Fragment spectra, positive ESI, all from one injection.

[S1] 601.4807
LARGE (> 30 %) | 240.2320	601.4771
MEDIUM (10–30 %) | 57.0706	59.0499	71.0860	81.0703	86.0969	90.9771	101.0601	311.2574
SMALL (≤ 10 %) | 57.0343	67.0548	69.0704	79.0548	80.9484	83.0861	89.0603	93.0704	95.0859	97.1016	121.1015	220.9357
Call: By mass alone: 121.1015 C9H13+, 101.0601 C5H9O2+, 97.1016 C7H13+, 95.0859 C7H11+, 93.0704 C7H9+, 89.0603 C4H9O2+, 86.0969 C5H12N+, 83.0861 C6H11+, 81.0703 C6H9+, 79.0548 C6H7+, 71.0860 C5H11+, 69.0704 C5H9+, 67.0548 C5H7+, 57.0706 C4H9+, 57.0343 C3H5O+. RT 4147 s.

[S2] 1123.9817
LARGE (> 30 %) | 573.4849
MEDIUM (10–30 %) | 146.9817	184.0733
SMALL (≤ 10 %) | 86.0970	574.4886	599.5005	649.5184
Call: Tentative composition C70H132NaO8+. Another ion of the same compound would help confirm this. Much of the strong signal is not assigned to this ion. RT 4160 s.

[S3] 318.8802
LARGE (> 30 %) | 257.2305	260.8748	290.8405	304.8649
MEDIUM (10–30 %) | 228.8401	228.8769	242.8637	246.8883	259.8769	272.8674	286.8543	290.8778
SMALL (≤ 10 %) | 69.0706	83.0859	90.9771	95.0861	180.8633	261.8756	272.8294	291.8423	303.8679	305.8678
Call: Reads as inorganic or metal-containing ion. Confidence 0.80. RT 4162 s.

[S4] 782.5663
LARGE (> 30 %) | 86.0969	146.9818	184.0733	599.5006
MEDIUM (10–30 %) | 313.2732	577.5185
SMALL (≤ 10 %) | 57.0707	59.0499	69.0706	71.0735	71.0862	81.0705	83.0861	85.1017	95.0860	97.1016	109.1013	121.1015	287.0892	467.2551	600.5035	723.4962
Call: C42H82NNaO8P+; most likely C42H82NO8P as [M+Na]+. No structure assigned. Likely class: Glycerophospholipids. Confidence 0.72. RT 4178 s.
Fragment ions: 599.5006 C37H68NaO4+; 577.5185 C35H70NaO4+; 467.2551 C23H41NaO6P+; 146.9818 C2H5NaO4P+; 95.0860 C7H11+; 86.0969 C5H12N+; 83.0861 C6H11+; 71.0862 C5H11+; 57.0707 C4H9+

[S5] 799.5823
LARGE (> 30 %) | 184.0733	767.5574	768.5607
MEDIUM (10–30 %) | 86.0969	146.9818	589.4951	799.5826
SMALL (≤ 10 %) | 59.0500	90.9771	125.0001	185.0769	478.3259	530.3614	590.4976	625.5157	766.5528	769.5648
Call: Losses from the precursor: CH4O to 767.5574. By mass alone: 86.0969 C5H12N+. RT 4178 s.

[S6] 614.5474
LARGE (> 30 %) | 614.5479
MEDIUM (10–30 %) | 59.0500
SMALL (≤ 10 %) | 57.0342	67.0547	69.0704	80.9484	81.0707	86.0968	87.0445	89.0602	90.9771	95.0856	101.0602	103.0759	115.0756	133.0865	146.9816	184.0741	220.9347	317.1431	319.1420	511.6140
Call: By mass alone: 133.0865 C6H13O3+, 115.0756 C6H11O2+, 103.0759 C5H11O2+, 101.0602 C5H9O2+, 95.0856 C7H11+, 89.0602 C4H9O2+, 87.0445 C4H7O2+, 86.0968 C5H12N+, 69.0704 C5H9+, 67.0547 C5H7+, 57.0342 C3H5O+. Often a marker: 89.0602 (polyethylene glycol unit); isomers are possible. RT 4185 s.

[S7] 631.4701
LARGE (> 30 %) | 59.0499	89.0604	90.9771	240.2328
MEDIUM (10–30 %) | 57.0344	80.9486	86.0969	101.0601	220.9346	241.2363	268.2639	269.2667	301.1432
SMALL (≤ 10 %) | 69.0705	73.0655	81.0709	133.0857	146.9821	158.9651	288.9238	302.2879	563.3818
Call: By mass alone: 101.0601 C5H9O2+, 89.0604 C4H9O2+, 86.0969 C5H12N+, 73.0655 C4H9O+, 69.0705 C5H9+. Often a marker: 89.0604 (polyethylene glycol unit), 86.0969 (leucine or isoleucine immonium); isomers are possible. RT 4203 s.

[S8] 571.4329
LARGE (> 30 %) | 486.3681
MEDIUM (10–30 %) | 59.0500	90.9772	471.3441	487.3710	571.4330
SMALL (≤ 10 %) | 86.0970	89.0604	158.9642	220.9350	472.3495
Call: By mass alone: 89.0604 C4H9O2+, 86.0970 C5H12N+. RT 4211 s.

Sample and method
Sample origin: Bathymodiolus azoricus
Mass spectrometer: Q Exactive
Preparation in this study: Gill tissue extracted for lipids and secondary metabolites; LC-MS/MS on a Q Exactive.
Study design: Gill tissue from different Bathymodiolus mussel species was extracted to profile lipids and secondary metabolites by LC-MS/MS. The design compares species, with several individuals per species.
This injection: material: gill tissue
Title: Bathymodiolus comp
